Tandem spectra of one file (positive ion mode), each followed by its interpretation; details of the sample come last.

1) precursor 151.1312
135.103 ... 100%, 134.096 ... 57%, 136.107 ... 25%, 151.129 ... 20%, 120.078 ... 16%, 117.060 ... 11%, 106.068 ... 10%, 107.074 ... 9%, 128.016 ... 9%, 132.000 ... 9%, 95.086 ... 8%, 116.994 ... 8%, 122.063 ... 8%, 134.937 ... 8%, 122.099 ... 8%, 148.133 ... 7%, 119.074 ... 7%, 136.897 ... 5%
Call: Unassigned. Retention time: 0.7 min.

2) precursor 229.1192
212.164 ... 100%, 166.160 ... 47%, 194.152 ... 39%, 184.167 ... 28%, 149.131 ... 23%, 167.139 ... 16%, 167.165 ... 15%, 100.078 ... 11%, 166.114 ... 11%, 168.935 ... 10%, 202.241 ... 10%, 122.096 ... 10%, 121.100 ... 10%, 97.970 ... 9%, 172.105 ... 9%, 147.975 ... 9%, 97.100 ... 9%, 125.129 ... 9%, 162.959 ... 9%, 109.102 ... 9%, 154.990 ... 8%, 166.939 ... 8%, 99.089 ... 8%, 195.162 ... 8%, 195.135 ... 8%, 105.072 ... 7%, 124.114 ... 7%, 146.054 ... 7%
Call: Small ions: 109.102 C8H13+, 97.100 C7H13+. Retention time: 5.5 min.

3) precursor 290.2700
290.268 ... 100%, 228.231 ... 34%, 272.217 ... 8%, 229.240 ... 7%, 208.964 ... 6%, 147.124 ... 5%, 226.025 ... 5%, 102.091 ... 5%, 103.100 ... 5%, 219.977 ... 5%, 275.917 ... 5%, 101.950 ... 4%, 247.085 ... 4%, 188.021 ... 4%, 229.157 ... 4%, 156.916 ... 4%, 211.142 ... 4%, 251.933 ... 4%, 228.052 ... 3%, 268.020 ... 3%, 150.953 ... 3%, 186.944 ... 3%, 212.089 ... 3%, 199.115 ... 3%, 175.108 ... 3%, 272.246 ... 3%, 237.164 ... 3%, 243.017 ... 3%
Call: Small ions: 147.124 C5H15N4O+. Ranked ion formulas (unconfirmed): C16H36NO3+ (score 0.08, explains 33%). Retention time: 6.0 min.

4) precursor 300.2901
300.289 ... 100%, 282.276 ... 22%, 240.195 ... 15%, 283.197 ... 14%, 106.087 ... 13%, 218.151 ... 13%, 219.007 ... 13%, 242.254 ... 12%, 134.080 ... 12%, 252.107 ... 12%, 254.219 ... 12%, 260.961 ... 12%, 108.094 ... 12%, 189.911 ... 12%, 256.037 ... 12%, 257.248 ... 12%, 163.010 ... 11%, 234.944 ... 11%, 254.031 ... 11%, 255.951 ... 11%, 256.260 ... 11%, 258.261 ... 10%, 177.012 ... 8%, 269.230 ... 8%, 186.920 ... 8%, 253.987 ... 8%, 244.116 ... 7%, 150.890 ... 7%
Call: Best ion formula, uncertain: C18H38NO2+. Some main peaks are unassigned, so the spectrum may be mixed. Retention time: 7.6 min.

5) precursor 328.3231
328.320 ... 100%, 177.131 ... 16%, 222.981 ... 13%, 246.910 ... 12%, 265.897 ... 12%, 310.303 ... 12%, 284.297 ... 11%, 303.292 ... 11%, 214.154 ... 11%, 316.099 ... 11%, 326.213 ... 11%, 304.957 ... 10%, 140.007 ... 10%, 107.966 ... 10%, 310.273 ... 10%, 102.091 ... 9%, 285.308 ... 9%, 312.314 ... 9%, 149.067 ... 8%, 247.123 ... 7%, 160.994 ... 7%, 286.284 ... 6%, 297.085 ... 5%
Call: Best ion formula, uncertain: C20H42NO2+. This scan alone may not settle the call. Retention time: 8.4 min.

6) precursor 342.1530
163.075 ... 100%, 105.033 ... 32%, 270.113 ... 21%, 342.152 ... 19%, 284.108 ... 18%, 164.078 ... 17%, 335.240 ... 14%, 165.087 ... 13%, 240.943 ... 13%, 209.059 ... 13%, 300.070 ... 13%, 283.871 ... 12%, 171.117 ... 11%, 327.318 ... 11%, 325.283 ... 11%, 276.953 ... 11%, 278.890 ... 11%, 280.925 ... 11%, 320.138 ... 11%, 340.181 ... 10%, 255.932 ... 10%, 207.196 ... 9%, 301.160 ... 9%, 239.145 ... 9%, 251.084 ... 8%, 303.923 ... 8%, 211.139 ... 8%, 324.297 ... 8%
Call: Best ion formula, uncertain: C16H24NO7+. This spectrum alone may not be enough to confirm it. Retention time: 9.3 min.
Peak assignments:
m/z 105.033 C7H5O+
m/z 163.075 C10H11O2+
m/z 171.117 C13H15+
m/z 209.059 C14H9O2+
m/z 270.113 C16H16NO3+
m/z 342.152 C16H24NO7+ (precursor)

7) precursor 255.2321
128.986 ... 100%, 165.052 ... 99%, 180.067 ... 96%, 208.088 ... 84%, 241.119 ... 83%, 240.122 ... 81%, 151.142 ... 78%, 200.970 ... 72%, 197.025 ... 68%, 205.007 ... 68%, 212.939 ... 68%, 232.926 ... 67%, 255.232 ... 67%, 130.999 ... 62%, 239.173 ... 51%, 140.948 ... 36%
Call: Best ion formula, uncertain: C16H31O2+. Another ion of the same compound would help confirm this. Some main peaks are unassigned, so the spectrum may be mixed. Retention time: 9.4 min.

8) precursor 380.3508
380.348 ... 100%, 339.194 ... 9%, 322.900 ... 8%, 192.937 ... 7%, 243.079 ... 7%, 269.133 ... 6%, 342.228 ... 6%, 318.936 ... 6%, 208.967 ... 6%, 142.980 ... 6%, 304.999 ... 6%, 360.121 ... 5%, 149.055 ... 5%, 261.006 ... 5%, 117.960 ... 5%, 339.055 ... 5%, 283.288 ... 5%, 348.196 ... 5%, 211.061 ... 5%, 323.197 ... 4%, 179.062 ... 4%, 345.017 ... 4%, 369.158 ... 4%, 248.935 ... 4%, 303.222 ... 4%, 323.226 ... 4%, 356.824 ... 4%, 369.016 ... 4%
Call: Best ion formula, uncertain: C22H47NNaO2+. Another ion of the same compound would help confirm this. Retention time: 10.1 min.

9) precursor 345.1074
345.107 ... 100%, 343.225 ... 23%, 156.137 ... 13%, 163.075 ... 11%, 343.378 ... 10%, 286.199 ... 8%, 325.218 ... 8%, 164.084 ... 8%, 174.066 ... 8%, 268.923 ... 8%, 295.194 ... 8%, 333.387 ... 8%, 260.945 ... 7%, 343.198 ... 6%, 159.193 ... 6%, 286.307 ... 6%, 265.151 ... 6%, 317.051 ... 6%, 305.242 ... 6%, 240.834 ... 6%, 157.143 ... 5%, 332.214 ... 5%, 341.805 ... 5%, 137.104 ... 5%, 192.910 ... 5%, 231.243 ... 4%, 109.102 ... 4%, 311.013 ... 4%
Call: Losses from the precursor: SO3 to 265.151. Small ions: 109.102 C8H13+. Retention time: 10.1 min.

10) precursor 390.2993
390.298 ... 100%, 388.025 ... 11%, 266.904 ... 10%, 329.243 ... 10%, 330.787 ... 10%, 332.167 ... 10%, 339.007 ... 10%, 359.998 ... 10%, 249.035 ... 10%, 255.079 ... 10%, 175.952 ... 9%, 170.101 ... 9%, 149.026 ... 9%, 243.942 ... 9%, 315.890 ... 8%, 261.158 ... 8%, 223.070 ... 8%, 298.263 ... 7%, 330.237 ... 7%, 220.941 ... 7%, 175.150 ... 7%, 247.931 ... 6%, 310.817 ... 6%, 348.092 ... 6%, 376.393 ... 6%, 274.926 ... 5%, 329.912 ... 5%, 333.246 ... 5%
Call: Best ion formula, uncertain: C22H41NNaO3+. Another ion of the same compound would help confirm this. Retention time: 10.6 min.

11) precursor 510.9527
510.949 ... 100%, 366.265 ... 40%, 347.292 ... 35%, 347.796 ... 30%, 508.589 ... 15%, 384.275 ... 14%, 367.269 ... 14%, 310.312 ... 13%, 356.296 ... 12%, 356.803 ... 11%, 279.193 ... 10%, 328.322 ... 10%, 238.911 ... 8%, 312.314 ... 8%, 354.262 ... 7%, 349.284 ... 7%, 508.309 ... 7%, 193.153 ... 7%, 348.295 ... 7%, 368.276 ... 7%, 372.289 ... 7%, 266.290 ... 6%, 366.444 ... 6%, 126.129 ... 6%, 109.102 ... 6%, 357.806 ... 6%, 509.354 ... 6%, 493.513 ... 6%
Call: Small ions: 126.129 C8H16N+, 109.102 C8H13+. Retention time: 12.0 min.

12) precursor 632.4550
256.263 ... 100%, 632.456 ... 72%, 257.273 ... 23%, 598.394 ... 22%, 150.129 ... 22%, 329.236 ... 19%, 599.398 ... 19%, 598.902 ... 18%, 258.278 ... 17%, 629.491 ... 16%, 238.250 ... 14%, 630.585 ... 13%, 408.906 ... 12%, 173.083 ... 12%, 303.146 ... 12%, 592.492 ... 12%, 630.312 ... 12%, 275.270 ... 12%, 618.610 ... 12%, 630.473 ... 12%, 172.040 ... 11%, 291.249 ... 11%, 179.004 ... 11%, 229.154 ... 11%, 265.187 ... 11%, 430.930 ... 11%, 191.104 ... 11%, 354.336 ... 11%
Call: Small ions: 150.129 C10H16N+. Ranked ion formulas (unconfirmed): C37H62NO7+ (score 0.17, explains 54%). Retention time: 13.0 min.

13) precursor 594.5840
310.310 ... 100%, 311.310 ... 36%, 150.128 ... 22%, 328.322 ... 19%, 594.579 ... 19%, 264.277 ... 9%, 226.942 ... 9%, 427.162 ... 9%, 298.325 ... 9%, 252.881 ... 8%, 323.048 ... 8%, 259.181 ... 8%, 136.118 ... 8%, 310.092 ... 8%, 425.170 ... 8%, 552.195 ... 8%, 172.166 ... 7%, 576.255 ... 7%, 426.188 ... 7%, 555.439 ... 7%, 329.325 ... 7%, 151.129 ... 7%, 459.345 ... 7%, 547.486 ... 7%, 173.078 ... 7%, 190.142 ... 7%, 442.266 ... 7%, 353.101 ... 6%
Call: Best ion formula, uncertain: C38H76NO3+. Retention time: 13.4 min.
Peak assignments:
m/z 150.128 C10H16N+
m/z 190.142 C9H20NO3+
m/z 310.310 C20H40NO+
m/z 328.322 C20H42NO2+
m/z 594.579 C38H76NO3+ (precursor)
Ranked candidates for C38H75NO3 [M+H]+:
2-(octadecanoylamino)ethyl octadecanoate, CCCCCCCCCCCCCCCCCC(=O)NCCOC(=O)CCCCCCCCCCCCCCCCC 20%
not listed 80%

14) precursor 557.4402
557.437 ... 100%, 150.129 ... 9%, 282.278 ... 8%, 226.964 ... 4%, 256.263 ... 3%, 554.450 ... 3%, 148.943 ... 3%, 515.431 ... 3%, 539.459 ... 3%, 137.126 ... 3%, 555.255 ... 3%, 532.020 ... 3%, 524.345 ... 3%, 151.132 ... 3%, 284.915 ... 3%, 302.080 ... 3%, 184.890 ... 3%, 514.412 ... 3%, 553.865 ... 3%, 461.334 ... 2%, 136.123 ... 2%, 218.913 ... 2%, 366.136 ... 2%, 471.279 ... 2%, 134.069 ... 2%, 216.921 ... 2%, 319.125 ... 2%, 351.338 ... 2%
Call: Losses from the precursor: C2H2O to 515.431. Small ions: 150.129 C10H16N+. Retention time: 13.4 min.

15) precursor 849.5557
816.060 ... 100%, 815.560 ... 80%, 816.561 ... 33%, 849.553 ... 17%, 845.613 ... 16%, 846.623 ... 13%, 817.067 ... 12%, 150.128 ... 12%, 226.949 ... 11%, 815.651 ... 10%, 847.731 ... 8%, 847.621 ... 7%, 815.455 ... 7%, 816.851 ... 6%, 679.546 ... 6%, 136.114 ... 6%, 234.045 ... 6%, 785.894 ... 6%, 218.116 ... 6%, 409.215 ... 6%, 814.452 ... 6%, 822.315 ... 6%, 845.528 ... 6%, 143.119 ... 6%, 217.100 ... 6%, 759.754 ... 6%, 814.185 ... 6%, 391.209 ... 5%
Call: Losses from the precursor: H2S to 815.560. Small ions: 150.128 C10H16N+. Retention time: 13.7 min.

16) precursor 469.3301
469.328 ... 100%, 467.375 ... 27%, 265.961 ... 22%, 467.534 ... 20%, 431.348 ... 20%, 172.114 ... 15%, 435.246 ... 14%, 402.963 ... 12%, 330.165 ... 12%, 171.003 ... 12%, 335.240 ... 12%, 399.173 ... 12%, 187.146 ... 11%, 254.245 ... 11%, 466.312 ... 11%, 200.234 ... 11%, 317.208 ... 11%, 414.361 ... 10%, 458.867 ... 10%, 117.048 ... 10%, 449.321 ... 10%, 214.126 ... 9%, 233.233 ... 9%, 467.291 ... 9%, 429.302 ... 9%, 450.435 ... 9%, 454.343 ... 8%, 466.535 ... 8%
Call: Best ion formula, uncertain: C28H46NaO4+. Another ion of the same compound would help confirm this. Retention time: 14.1 min.

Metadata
Source given for the study: mixed oral bacterial isolates
Acquired on: maXis
Material: biofilm extract
Dataset: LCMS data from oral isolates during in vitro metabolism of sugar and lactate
Tags: oral bacteria
Repository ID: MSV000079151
